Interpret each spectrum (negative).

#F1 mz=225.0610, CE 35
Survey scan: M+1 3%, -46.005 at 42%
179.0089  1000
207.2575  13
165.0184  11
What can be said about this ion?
Ion formula probably C7H13O8-. This scan alone may not settle the call. Much of the strong signal is not assigned to this ion. Elutes at 0.8 min.

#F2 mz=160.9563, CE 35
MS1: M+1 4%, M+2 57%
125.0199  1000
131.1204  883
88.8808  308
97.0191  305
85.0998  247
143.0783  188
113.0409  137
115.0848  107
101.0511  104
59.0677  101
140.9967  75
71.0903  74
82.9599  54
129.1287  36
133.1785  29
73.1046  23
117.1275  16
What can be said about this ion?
Ion formula probably C6H3Cl2O-. Possibly formed in the source. Much of the strong signal is not assigned to this ion. Elutes at 0.8 min.

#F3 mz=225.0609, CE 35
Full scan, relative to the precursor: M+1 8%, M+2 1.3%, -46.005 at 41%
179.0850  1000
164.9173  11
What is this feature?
Ion formula probably C7H13O8-. This scan alone may not settle the call. Much of the strong signal is not assigned to this ion. Elutes at 0.9 min.

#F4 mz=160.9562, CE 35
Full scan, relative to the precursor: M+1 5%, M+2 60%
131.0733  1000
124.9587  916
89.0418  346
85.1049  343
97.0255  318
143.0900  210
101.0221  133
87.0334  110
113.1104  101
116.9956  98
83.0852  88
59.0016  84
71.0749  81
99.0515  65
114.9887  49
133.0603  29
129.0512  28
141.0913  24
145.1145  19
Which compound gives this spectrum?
Ion formula probably C6H3Cl2O-. Possibly formed in the source. Much of the strong signal is not assigned to this ion. Elutes at 0.9 min.

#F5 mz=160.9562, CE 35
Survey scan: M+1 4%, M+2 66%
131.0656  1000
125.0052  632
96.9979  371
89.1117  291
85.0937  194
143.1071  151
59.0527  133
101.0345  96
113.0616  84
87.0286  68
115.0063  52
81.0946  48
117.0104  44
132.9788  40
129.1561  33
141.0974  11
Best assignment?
Ion formula probably C6H3Cl2O-. Possibly formed in the source. Much of the strong signal is not assigned to this ion. Elutes at 0.8 min.

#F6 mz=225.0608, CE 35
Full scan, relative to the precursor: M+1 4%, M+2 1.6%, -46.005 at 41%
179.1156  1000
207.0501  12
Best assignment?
Ion formula probably C7H13O8-. This scan alone may not settle the call. Much of the strong signal is not assigned to this ion. Elutes at 0.9 min.

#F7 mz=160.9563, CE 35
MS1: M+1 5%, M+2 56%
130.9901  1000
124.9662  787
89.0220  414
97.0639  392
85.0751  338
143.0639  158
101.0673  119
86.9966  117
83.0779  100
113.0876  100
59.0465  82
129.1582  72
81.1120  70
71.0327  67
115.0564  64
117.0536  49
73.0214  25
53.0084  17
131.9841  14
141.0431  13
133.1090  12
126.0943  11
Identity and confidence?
Ion formula probably C6H3Cl2O-. Possibly formed in the source. Much of the strong signal is not assigned to this ion. Elutes at 0.8 min.

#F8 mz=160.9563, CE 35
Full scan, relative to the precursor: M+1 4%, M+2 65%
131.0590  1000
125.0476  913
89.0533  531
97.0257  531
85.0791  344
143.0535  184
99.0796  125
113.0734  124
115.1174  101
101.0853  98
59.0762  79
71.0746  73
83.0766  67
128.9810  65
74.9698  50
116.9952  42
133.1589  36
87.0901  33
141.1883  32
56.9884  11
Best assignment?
Ion formula probably C6H3Cl2O-. Possibly formed in the source. Much of the strong signal is not assigned to this ion. Elutes at 0.8 min.

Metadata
Listed for the study as a whole: Jatropha curcas, blank sample
Mass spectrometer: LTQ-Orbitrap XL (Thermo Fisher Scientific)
This injection: isolate: KDRI2022_SE15_JC0002; organism: Jatropha curcas; dev stage: stage 2
Dataset: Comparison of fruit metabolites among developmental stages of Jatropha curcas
